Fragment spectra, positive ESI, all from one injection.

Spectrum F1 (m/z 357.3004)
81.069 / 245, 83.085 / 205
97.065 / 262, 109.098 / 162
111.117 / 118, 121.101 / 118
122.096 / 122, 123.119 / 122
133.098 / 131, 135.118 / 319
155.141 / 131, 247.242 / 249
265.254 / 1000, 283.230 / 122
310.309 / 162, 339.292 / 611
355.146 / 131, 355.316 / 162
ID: Mass differences fit H2O to 339.292. Likely formula C21H40O4 ([M+H]+, ion C21H41O4+). RT = 610 s

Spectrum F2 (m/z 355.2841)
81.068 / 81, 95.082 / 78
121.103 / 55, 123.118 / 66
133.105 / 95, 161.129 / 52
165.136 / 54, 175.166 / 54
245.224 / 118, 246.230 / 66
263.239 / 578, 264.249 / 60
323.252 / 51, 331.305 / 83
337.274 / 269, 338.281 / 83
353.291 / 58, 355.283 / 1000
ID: Mass differences fit H2O to 337.274. Fragments: 337.274 C21H37O3+, 123.118 C9H15+. The ion is C21H39O4+. RT = 584 s

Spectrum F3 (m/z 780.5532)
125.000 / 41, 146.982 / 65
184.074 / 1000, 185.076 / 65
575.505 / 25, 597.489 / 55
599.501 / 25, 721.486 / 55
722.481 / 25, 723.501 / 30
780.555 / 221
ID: Ion formula probably C42H80NNaO8P+. Class: Glycerophospholipids. RT = 599 s

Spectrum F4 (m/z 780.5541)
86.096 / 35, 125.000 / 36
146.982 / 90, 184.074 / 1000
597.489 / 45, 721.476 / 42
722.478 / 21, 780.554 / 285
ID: Fragments: 721.476 C39H71NaO8P+, 146.982 C2H5NaO4P+. Ion formula probably C42H80NNaO8P+. Class: Glycerophospholipids. RT = 600 s

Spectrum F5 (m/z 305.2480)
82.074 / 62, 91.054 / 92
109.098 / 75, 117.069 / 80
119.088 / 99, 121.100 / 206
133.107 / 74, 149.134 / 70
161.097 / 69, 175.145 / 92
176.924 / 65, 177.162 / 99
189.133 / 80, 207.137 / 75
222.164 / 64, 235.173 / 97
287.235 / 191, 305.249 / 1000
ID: The ion is C20H33O2+. RT = 612 s

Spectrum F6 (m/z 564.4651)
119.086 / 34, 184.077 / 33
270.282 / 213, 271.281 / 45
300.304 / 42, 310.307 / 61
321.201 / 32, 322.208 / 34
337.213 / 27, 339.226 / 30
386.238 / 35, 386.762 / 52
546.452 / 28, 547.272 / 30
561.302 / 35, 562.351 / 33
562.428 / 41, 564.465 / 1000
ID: Mass differences fit H2O to 546.452. Low-mass fragments fit 119.086 C9H11+. Formula: undetermined. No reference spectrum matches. RT = 582 s

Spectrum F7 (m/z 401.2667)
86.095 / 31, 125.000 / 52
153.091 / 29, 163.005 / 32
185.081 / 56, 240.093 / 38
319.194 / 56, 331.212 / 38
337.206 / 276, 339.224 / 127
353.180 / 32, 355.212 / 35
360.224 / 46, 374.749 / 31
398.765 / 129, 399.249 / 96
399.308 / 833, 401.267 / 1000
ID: Ion formula probably C23H38NaO4+. Another ion of the same compound would help confirm this. Much of the strong signal is not assigned to this ion. RT = 580 s

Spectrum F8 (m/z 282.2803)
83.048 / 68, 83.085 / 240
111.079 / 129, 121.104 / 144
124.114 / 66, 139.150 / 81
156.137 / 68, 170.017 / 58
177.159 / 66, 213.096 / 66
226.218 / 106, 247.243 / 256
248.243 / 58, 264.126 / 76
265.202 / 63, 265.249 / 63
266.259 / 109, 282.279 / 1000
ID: Mass differences fit H2O + NH3 to 247.243, C4H8 to 226.218. Main product ions: 247.243 C18H31+, 156.137 C9H18NO+, 83.085 C6H11+, 83.048 C5H7O+. Ion formula probably C18H36NO+. RT = 607 s

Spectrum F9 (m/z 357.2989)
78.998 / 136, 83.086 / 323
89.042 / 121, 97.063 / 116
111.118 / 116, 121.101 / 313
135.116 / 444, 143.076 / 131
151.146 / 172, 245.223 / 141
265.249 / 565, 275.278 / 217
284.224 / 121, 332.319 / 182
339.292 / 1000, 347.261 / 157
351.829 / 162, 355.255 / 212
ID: Fragment formulas: 339.292 C21H39O3+, 121.101 C9H13+, 83.086 C6H11+. The ion is C21H41O4+. Much of the strong signal is not assigned to this ion. RT = 609 s

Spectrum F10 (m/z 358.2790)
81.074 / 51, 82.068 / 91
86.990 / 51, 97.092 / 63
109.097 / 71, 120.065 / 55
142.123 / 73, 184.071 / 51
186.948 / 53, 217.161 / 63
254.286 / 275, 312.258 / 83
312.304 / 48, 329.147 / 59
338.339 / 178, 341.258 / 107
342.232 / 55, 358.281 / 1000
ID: Low-mass fragments fit 142.123 C8H16NO+, 120.065 C4H10NO3+. Formula: undetermined. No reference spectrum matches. RT = 596 s

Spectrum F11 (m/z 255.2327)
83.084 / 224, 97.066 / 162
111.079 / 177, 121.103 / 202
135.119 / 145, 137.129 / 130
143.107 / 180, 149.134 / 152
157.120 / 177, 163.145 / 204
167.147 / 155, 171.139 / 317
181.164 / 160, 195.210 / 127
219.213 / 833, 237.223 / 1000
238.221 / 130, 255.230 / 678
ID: Mass differences fit H2O to 237.223. Assigned ions: 237.223 C16H29O+, 171.139 C10H19O2+. The ion is C16H31O2+. RT = 599 s

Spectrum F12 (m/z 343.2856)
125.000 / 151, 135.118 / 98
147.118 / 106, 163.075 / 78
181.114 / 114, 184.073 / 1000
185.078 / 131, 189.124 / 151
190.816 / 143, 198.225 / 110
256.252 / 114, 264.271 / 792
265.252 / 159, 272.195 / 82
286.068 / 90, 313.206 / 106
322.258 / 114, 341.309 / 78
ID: Formula: undetermined. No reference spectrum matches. RT = 612 s

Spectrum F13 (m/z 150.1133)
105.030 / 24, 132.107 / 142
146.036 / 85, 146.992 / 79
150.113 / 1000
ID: Ion formula probably C6H16NO3+. RT = 591 s

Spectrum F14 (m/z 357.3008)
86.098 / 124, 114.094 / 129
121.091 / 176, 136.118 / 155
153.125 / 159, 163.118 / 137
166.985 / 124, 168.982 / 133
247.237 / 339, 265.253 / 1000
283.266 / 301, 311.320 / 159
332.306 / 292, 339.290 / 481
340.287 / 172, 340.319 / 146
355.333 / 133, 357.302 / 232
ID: Mass differences fit H2O to 339.290. Formula: undetermined. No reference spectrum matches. RT = 611 s

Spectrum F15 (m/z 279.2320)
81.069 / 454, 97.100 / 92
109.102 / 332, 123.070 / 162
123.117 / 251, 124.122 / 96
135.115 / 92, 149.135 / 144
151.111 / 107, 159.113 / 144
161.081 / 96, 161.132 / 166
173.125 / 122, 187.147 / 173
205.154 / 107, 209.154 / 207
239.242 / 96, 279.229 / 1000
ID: Low-mass fragments fit 123.117 C9H15+, 109.102 C8H13+, 97.100 C7H13+. Tentative formulas, best first: C18H31O2+ 0.48. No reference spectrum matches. RT = 585 s

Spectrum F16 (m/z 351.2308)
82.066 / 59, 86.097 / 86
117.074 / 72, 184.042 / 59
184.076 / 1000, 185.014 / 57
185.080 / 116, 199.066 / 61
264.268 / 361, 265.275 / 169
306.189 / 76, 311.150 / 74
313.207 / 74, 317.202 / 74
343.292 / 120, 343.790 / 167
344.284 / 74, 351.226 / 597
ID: Low-mass fragments fit 86.097 C5H12N+, 82.066 C5H8N+. Formula: undetermined. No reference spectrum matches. RT = 605 s

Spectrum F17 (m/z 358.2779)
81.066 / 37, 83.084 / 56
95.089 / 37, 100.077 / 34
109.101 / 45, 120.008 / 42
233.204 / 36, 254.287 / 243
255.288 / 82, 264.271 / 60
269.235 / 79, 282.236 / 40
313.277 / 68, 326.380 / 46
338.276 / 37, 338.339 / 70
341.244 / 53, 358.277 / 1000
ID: Low-mass fragments fit 109.101 C8H13+, 83.084 C6H11+. Formula: undetermined. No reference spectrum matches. RT = 598 s

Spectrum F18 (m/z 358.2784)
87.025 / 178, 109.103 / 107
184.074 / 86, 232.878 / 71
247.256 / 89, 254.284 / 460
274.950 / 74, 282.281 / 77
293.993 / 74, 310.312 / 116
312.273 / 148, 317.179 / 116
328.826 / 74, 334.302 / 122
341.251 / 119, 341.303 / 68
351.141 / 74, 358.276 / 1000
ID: Mass differences fit NH3 to 341.251, CH2O2 to 312.273. Formula: undetermined. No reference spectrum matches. RT = 590 s

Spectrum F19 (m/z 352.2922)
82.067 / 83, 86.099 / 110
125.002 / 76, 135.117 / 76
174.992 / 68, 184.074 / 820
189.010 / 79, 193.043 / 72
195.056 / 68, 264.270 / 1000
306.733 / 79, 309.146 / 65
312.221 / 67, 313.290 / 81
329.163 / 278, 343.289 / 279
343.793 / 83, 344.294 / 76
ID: Low-mass fragments fit 135.117 C10H15+. Formula: undetermined. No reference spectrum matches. RT = 602 s

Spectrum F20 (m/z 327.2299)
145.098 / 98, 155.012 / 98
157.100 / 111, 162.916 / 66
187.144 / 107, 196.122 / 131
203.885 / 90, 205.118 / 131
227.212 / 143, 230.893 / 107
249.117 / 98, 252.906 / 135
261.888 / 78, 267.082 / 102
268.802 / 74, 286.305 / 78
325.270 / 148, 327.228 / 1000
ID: The ion is C20H32NaO2+. Another ion of the same compound would help confirm this. RT = 612 s

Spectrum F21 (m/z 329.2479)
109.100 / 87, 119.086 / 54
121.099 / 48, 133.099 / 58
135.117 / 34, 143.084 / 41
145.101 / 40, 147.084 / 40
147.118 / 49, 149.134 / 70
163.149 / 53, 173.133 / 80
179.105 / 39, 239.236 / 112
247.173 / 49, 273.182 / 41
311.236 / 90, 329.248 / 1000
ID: The ion is C22H33O2+. RT = 606 s

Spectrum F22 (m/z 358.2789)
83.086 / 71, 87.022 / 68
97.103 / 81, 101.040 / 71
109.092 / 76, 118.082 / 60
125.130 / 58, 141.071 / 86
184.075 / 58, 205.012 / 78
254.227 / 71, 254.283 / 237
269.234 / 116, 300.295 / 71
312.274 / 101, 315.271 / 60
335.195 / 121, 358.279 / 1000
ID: Mass differences fit HNCO to 315.271, CH2O2 to 312.274. Low-mass fragments fit 141.071 C11H9+, 83.086 C6H11+. Formula: undetermined. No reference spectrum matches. RT = 591 s

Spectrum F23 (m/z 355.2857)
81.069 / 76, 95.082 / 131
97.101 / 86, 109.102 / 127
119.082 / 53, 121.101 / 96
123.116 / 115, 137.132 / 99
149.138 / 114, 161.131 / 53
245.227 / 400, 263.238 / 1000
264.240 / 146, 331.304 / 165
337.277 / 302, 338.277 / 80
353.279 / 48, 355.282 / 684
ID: Mass differences fit H2O to 337.277. Probably MG 18:2, C21H38O4, as [M+H]+. RT = 581 s

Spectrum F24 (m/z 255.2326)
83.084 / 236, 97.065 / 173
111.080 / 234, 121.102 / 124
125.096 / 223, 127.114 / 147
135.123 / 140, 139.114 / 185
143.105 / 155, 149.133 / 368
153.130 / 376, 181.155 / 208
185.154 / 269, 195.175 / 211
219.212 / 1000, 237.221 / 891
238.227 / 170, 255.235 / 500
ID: Mass differences fit H2O to 237.221, 2 H2O to 219.212. Formula: undetermined. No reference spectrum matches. RT = 602 s

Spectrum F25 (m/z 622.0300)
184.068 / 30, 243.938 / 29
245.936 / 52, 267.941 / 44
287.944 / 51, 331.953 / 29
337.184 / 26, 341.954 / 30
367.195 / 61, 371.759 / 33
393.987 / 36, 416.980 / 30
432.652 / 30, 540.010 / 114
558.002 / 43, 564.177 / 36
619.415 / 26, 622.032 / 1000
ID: Formula: undetermined. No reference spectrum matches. RT = 608 s

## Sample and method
Species: Mus musculus
Mass spectrometer: maXis
Study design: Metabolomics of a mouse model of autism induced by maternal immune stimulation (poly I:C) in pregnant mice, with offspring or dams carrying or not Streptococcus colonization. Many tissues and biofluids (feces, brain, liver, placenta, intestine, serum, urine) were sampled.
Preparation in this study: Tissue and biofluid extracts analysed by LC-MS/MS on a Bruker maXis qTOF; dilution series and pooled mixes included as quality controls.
Sample metadata: treatment: poly I:C, Streptococcus; material: fetal liver
Data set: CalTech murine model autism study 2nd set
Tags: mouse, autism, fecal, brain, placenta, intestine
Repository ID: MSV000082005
